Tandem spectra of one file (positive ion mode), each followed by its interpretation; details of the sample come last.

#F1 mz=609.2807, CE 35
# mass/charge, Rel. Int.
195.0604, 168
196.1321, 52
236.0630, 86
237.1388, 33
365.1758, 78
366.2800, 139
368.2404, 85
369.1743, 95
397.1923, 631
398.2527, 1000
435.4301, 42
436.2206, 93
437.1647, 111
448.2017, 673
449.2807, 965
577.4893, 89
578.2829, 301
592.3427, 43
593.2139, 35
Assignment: Ion formula probably C33H41N2O9+. Estimated probability 0.65. RT 2732 s.
Peak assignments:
449.2807: C28H37N2O3+
366.2800: C25H36NO+
365.1758: C23H25O4+
196.1321: C11H18NO2+
195.0604: C5H11N2O6+

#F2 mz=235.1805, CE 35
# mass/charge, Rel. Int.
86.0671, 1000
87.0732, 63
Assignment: Ion formula probably C14H23N2O+. Some main peaks are unassigned, so the spectrum may be mixed. RT 658 s.

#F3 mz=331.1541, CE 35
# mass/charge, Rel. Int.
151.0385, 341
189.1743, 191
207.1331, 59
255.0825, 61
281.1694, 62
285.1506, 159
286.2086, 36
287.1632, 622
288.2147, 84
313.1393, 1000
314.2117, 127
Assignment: Ion formula probably C19H23O5+. This spectrum alone may not be enough to confirm it. RT 1381 s.

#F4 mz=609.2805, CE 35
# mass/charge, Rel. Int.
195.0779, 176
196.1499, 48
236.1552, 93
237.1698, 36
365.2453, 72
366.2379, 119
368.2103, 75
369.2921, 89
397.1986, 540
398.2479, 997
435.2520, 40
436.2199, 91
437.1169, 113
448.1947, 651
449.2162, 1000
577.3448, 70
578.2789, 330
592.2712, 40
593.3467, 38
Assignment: Tentatively Reserpine, COC(=O)C1C2CC3c4[nH]c5cc(OC)ccc5c4CCN3CC2CC(OC(=O)c2cc(OC)c(OC)c(OC)c2)C1OC (C33H40N2O9, [M+H]+). A better scan would help confirm this. Estimated probability 0.58. RT 2250 s.
Candidates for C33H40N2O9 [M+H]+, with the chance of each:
Reserpine, COC(=O)C1C2CC3c4[nH]c5cc(OC)ccc5c4CCN3CC2CC(OC(=O)c2cc(OC)c(OC)c(OC)c2)C1OC: 58%
Methoserpidine, COC(=O)C1C2CC3c4[nH]c5ccc(OC)cc5c4CCN3CC2CC(OC(=O)c2cc(OC)c(OC)c(OC)c2)C1OC: 10%
something else: 32%
Peak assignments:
449.2162: C24H33O8+
398.2479: C28H32NO+
195.0779: C9H11N2O3+

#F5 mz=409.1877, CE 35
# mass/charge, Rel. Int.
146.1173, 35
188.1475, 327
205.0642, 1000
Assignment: [2M+H]+ of C11H12N2O2; a weak lead is Tryptophan, NC(Cc1c[nH]c2ccccc12)C(=O)O or something close to it. This ion alone may not settle the call. Estimated probability 0.60. RT 1035 s.
Peak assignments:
205.0642: C15H9O+

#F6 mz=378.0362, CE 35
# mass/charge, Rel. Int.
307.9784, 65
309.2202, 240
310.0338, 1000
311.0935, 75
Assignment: Reads as inorganic or metal-containing ion. A better scan would help confirm this. Estimated probability 0.78. RT 3279 s.

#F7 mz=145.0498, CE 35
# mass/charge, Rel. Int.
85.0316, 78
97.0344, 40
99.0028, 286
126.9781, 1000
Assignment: Ion formula probably C6H9O4+. Some main peaks are unassigned, so the spectrum may be mixed. RT 385 s.

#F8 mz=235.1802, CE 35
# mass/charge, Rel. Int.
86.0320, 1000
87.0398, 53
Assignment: Ion formula probably C14H23N2O+. Some main peaks are unassigned, so the spectrum may be mixed. RT 181 s.

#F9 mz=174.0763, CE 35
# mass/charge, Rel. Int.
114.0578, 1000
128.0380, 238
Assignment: Ion formula probably C7H12NO4+. Some main peaks are unassigned, so the spectrum may be mixed. RT 390 s.

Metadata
Listed for the study as a whole: Jatropha curcas, blank sample
Mass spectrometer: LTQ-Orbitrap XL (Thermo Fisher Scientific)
This injection: tissue: fruit; organism: Jatropha curcas; isolate: KDRI2022_SE15_JC0004; dev stage: stage 4
Title: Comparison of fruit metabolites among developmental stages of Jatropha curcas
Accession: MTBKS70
